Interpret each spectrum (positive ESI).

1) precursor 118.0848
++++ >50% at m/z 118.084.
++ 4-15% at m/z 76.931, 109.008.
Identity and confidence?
Tentative composition C5H12NO2+. A better scan would help confirm this. RT = 10.9 min

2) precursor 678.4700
++++ >50% at m/z 184.072 [C5H15NO4P+].
+++ 15-50% at m/z 678.471 [C35H69NO9P+ precursor].
++ 4-15% at m/z 124.999 [C2H6O4P+], 185.072.
+ <4% at m/z 79.050, 86.096, 95.083, 149.090, 174.906, 177.111, 182.843, 185.051, 186.081, 219.011, 232.887, 479.980, 494.940, 524.341.
Annotation?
C35H69NO9P+; most likely C35H68NO9P as [M+H]+. No structure assigned. Class: Glycerophospholipids. RT = 10.5 min

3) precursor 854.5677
++++ >50% at m/z 184.073, 854.571 [C50H81NO8P+ precursor].
+++ 15-50% at m/z 305.983, 671.505 [C45H67O4+], 672.504, 795.491 [C47H72O8P+ (C3H9N lost)], 807.991.
++ 4-15% at m/z 146.982 [C4H4O4P+], 478.331, 504.351, 673.510, 782.558, 783.568, 783.608, 796.499, 808.998, 852.487, 852.577.
Annotation?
Tentatively the lipid PC 42:10 (C50H80NO8P, [M+H]+). RT = 11.4 min

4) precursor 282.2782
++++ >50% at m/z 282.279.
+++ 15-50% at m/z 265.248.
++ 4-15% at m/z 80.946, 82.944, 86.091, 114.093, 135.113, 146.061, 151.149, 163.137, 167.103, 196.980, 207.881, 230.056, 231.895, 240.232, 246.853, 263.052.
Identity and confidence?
Tentative composition C18H36NO+. RT = 10.3 min

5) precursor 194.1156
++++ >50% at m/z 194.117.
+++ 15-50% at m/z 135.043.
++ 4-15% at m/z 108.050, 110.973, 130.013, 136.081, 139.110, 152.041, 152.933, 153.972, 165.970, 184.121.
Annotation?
Tentative composition C11H16NO2+. A better scan would help confirm this. RT = 10.4 min

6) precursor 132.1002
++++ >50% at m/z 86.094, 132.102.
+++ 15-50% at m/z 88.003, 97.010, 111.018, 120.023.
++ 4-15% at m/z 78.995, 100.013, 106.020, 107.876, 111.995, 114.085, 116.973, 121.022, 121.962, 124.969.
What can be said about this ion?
Neutral losses: CH2O2 to 86.094. No confident formula. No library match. RT = 11.5 min

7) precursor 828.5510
++++ >50% at m/z 184.072 [C5H15NO4P+], 828.549 [C48H79NO8P+ precursor].
+++ 15-50% at m/z 146.980, 645.486, 769.472 [C45H70O8P+ (C3H9N lost)], 770.481.
++ 4-15% at m/z 86.094, 124.998 [C2H6O4P+], 264.264, 478.320, 590.576, 623.512, 624.508, 646.485, 647.501, 649.510, 771.492 [C45H72O8P+ (C3H7N lost)], 825.968.
Which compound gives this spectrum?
C48H79NO8P+; most likely C48H78NO8P as [M+H]+. No structure assigned. Class: Glycerophospholipids. RT = 11.1 min

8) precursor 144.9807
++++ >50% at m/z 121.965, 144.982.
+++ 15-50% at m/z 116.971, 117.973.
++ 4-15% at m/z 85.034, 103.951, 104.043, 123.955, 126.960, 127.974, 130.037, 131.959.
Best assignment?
Tentative composition C2H7ClO3P+. A better scan would help confirm this. Some main peaks are unassigned, so the spectrum may be mixed. RT = 11.1 min

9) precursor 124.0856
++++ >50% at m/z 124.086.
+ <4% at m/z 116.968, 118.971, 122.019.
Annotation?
Tentative composition C6H10N3+. A better scan would help confirm this. RT = 11.4 min

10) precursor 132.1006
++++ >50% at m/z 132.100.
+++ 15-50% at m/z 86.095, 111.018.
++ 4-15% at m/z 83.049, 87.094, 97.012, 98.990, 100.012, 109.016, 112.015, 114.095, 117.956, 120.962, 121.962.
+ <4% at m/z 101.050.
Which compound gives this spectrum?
C6H14NO2+; most likely C6H13NO2 as [M+H]+. No structure assigned. RT = 10.9 min

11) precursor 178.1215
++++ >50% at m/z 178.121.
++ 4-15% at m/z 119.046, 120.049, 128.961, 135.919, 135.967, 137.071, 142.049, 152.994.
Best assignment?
Ion formula C11H16NO+; adduct and structure open. A better scan would help confirm this. RT = 11.2 min

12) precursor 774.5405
++++ >50% at m/z 184.072 [C5H15NO4P+].
+++ 15-50% at m/z 385.274, 390.275, 772.581, 774.539 [C45H77NO7P+ precursor].
++ 4-15% at m/z 119.083, 185.076, 386.276, 478.333, 630.549, 633.521 [C43H69O3+], 770.569, 771.564, 771.605, 772.533.
+ <4% at m/z 125.002, 508.279, 637.556.
Annotation?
Tentative composition C45H77NO7P+. RT = 11.3 min

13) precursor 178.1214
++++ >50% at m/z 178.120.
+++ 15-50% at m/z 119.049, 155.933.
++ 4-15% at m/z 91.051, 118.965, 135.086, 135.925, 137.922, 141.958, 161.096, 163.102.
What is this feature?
Tentative composition C11H16NO+. RT = 10.5 min

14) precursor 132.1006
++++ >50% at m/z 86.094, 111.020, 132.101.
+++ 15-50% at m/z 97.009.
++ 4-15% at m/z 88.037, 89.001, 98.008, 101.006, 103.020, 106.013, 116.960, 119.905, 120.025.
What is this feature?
C6H14NO2+; most likely C6H13NO2 as [M+H]+. No structure assigned. RT = 10.2 min

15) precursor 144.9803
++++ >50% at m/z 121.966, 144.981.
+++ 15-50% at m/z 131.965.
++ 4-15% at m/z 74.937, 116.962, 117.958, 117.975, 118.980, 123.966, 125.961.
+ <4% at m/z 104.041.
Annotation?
Reads as inorganic or metal-containing ion. RT = 10.7 min

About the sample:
Sample origin: Mus musculus
Acquired on: Bruker impact HD (Q-TOF)
This injection: time: embryonic day 15.5
Data set: Maternal and fetal metabolites during MIA (mosue) E15.5
MassIVE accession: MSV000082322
